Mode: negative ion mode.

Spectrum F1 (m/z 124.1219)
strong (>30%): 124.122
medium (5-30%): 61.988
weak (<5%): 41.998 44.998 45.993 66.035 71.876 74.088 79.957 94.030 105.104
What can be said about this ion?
Likely inorganic or metal-containing ion. A better scan would help confirm this. (p = 0.78). Retention time: 623 s. Energy setting: 35.

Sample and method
Organism or sample type: Homo sapiens
Mass spectrometer: Thermo Orbitrap Fusion Lumos Tribrid
Preparation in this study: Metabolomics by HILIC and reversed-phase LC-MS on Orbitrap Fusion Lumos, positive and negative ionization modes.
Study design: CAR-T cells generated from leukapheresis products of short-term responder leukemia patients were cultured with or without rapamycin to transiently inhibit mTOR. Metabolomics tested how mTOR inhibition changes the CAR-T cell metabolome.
Method: HILIC negative mode
Material: CAR-T cells
Health: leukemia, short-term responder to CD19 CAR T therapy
Treatment: rapamycin (mTOR inhibitor)
Dataset: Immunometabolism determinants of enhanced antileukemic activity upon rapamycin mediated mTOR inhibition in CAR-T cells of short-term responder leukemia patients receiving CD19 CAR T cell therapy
